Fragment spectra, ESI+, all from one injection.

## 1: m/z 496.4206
54.0449;235
59.0603;340
88.1120;394
89.0598;1000
133.0860;774
157.0586;215
177.1115;354
283.1753;460 C12H27O7+
358.4276;260
Call: Ion formula probably C26H58NO7+. (p = 0.68) The spectrum may be mixed. Observed at 18.3 min. Energy setting: 30.

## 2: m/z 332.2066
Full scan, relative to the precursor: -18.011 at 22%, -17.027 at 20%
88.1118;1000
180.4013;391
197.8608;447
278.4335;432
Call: Ion formula probably C16H30NO6+. Another ion of the same compound would help confirm this. Some main peaks are unassigned, so the spectrum may be mixed. Observed at 18.3 min. Energy setting: 30.

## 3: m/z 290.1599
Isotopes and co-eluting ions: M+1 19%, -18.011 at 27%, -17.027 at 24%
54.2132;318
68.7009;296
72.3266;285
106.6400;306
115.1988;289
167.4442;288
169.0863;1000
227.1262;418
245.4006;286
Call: Ion formula probably C13H24NO6+. A better scan would help confirm this. Some main peaks are unassigned, so the spectrum may be mixed. Observed at 18.3 min. Energy setting: 30.

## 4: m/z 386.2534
60.9155;157
85.9538;155
88.1118;1000 C5H14N+
89.0144;148
102.1278;309 C6H16N+
109.0647;184 C7H9O+
133.9201;208
163.0461;159
Call: Ion formula probably C20H36NO6+. A better scan would help confirm this. (p = 0.88) The spectrum may be mixed. Observed at 18.3 min. Energy setting: 30.

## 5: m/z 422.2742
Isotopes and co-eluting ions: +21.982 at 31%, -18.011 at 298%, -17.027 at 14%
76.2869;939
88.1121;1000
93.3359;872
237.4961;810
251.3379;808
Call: Ion formula probably C20H40NO8+. Another ion of the same compound would help confirm this. Some main peaks are unassigned, so the spectrum may be mixed. Observed at 18.3 min. Energy setting: 30.

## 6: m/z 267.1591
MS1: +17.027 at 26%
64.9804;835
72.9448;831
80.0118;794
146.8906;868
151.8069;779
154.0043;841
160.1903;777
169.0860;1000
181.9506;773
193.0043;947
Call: Ion formula probably C15H23O4+. A better scan would help confirm this. Some main peaks are unassigned, so the spectrum may be mixed. Observed at 18.3 min. Energy setting: 30.

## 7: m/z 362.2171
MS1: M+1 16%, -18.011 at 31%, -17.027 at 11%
52.1652;599
74.0964;539 C4H12N+
82.8272;596
88.1122;1000 C5H14N+
96.6763;493
99.0437;543 C5H7O2+
Call: Ion formula probably C17H32NO7+. (p = 0.85). Observed at 18.3 min. Energy setting: 30.
Candidates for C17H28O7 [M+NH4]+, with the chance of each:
  [6-oxo-6-(2-prop-2-enoyloxyethoxy)hexyl] 6-hydroxyhexanoate, C=CC(=O)OCCOC(=O)CCCCCOC(=O)CCCCCO: 0.19
  other: 0.81

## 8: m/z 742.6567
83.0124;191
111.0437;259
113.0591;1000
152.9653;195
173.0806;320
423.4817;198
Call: Small ions: 173.0806 C8H13O4+, 113.0591 C6H9O2+, 111.0437 C6H7O2+, 83.0124 C4H3O2+. Ranked ion formulas (unconfirmed): C44H88NO7+ (74% of fragment height). The spectrum may be mixed. Observed at 18.3 min. Energy setting: 30.

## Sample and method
Sample origin: Caenorhabditis elegans
Mass spectrometer: Thermo Orbitrap ID-X Tribrid
Material: whole worms (day 1 adults)
Medium: NGM plates with OP50, 51 mM NaCl
Genotype: osm-8(dr170) mutant
Time: day 1 adult
Method: positive mode lipidomics, C18
Sample metadata: sample source: C.Elegans tissue
Title: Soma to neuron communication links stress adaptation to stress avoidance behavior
